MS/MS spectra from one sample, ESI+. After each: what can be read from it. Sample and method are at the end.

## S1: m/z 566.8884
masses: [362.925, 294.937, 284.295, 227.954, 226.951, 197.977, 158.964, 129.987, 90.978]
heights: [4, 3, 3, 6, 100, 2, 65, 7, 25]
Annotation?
Likely inorganic or metal-containing ion. Confidence 0.80. Eluted at 11.2 min.

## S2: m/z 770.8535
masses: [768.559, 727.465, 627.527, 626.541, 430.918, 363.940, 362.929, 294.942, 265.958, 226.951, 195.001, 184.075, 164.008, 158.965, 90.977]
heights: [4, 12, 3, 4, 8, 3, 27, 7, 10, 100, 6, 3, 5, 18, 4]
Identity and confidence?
Probably not a sample metabolite as such: salt cluster ion, C11H7O18F6Na10+. This scan alone may not settle the call. Confidence 0.88. Eluted at 11.2 min.

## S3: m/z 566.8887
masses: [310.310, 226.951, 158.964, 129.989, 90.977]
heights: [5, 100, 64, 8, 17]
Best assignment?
Likely inorganic or metal-containing ion. Confidence 0.80. Eluted at 10.7 min.

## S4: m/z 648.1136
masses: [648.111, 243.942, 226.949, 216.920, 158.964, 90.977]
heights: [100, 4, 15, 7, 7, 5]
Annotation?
Likely inorganic or metal-containing ion. Confidence 0.65. Eluted at 11.0 min.

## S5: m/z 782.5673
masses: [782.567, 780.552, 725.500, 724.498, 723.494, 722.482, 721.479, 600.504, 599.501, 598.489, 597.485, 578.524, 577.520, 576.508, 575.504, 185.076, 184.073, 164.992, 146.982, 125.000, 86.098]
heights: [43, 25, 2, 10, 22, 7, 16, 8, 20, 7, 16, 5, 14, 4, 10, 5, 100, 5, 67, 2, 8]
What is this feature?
Best ion formula, uncertain: C44H81NO8P+. Class: Glycerophospholipids. Confidence 0.70. Eluted at 9.4 min.
Annotated peaks: 575.504 C37H67O4+; 577.520 C37H69O4+; 599.501 C39H67O4+; 723.494 C41H72O8P+ loss of C3H9N; 782.567 C44H81NO8P+ (precursor)

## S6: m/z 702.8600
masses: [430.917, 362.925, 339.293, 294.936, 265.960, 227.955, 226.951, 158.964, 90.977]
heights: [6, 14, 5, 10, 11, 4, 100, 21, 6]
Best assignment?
Probably not a sample metabolite as such: salt cluster ion, C7H14O21P2Na9+. This scan alone may not settle the call. Confidence 0.77. Eluted at 10.9 min.

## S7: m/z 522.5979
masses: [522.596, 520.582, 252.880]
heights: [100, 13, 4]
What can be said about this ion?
The ion is C36H76N+. This scan alone may not settle the call. Eluted at 9.6 min.

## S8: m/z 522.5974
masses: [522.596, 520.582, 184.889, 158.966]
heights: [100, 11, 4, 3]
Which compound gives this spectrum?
The ion is C36H76N+. This scan alone may not settle the call. Eluted at 10.2 min.

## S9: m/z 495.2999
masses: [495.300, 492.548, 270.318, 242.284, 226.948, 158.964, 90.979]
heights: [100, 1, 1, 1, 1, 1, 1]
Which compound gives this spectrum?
The ion is C29H45NaO3P+. Another ion of the same compound would help confirm this. Eluted at 9.2 min.

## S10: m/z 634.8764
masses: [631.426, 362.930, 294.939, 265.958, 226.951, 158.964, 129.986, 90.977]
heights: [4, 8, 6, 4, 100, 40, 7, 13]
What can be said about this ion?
Likely inorganic or metal-containing ion. Confidence 0.80. Eluted at 10.7 min.

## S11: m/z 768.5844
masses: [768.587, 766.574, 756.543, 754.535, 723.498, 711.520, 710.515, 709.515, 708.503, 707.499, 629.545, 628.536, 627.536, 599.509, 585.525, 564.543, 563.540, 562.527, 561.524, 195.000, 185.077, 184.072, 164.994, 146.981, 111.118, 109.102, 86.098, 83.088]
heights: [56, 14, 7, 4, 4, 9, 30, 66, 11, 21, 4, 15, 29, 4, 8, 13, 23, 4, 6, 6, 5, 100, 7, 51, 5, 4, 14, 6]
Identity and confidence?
Losses from the precursor: C3H9N to 709.515. No confident formula. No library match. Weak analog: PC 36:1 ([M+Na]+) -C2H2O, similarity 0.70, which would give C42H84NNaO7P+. Eluted at 9.3 min.

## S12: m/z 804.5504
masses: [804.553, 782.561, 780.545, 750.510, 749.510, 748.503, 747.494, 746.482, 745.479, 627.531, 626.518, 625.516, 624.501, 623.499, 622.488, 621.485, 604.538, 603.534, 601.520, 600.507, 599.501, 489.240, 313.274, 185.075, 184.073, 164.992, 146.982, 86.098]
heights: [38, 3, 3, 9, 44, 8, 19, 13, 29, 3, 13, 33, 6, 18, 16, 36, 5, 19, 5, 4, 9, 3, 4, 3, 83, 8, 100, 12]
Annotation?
Best ion formula, uncertain: C46H79NO8P+. Class: Glycerophospholipids. This scan alone may not settle the call. Confidence 0.82. Eluted at 9.6 min.
Annotated peaks: 599.501 C39H67O4+; 601.520 C39H69O4+; 603.534 C39H71O4+; 623.499 C34H72O7P+; 745.479 C43H70O8P+ loss of C3H9N; 747.494 C43H72O8P+ loss of C3H7N; 749.510 C43H74O8P+ loss of C3H5N; 750.510 C42H73NO8P+ loss of C4H6; 804.553 C46H79NO8P+ (precursor)

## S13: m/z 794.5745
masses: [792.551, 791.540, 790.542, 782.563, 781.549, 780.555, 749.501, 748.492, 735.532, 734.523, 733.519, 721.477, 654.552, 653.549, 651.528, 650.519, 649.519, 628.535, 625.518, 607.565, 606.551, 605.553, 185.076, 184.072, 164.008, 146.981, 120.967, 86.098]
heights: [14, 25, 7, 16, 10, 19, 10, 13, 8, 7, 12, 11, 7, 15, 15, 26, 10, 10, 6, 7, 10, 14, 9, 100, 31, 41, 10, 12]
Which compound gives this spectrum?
Best ion formula, uncertain: C45H81NO8P+. Confidence 0.63. Eluted at 9.6 min.
Annotated peaks: 607.565 C39H75O4+; 721.477 C41H70O8P+ loss of C4H11N; 733.519 C43H74O7P+ loss of C2H7NO; 735.532 C43H76O7P+ loss of C2H5NO; 780.555 C44H79NO8P+ loss of CH2

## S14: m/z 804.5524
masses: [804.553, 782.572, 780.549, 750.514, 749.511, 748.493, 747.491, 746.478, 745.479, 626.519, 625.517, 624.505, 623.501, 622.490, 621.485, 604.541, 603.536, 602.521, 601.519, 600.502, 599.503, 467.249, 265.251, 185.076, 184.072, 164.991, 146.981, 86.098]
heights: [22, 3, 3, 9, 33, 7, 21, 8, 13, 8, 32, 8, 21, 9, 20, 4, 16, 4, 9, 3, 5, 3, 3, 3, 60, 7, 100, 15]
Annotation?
Best ion formula, uncertain: C46H79NO8P+. This scan alone may not settle the call. Eluted at 9.6 min.

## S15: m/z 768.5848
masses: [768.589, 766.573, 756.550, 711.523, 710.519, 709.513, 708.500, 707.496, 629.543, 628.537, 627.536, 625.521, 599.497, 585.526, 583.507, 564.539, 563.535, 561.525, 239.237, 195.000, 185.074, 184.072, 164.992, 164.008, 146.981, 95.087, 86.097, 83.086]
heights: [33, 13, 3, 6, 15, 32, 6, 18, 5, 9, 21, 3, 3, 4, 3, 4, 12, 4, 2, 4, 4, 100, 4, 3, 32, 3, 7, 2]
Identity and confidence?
Best ion formula, uncertain: C44H83NO7P+. This scan alone may not settle the call. Confidence 0.70. Eluted at 9.1 min.
Annotated peaks: 86.097 C5H12N+; 561.525 C37H69O3+; 585.526 C39H69O3+; 627.536 C41H71O4+; 709.513 C41H74O7P+ loss of C3H9N; 768.589 C44H83NO7P+ (precursor)

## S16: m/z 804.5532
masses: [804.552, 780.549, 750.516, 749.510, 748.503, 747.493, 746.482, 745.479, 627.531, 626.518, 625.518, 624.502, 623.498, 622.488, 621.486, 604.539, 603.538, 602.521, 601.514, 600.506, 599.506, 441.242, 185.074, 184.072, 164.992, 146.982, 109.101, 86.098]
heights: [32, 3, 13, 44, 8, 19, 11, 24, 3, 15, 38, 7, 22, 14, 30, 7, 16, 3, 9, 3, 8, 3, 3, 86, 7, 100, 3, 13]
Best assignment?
Best ion formula, uncertain: C46H79NO8P+. Class: Glycerophospholipids. This scan alone may not settle the call. Confidence 0.88. Eluted at 9.6 min.
Annotated peaks: 603.538 C42H69NO+•; 745.479 C43H70O8P+ loss of C3H9N; 747.493 C43H72O8P+ loss of C3H7N; 749.510 C43H74O8P+ loss of C3H5N; 804.552 C46H79NO8P+ (precursor)

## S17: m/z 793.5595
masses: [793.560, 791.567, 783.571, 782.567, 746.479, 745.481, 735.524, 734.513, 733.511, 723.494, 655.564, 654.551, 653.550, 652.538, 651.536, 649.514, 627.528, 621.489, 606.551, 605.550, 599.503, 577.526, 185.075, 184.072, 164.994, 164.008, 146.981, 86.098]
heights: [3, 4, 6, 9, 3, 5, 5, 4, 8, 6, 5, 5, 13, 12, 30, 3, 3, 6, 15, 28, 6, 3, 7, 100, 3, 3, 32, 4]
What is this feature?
Best ion formula, uncertain: C45H79NO8P+. What was isolated is the M+1 isotope of that ion. Confidence 0.59. Eluted at 9.3 min.

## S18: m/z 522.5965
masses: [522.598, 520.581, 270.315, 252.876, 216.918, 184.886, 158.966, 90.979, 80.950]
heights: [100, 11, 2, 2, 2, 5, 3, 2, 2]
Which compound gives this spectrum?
Likely inorganic or metal-containing ion. Confidence 0.80. Eluted at 10.7 min.

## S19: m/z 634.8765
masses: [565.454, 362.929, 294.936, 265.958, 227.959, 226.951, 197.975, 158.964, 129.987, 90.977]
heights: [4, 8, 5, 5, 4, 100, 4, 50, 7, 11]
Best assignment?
Likely inorganic or metal-containing ion. Confidence 0.80. Eluted at 10.8 min.

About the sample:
Source: Mus musculus
Mass spectrometer: impact
Preparation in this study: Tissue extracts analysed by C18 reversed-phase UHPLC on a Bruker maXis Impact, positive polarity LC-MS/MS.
Treatment: GBS colonization
Material: vagina
Method: C18 RP-UHPLC positive maXis Impact
Tags: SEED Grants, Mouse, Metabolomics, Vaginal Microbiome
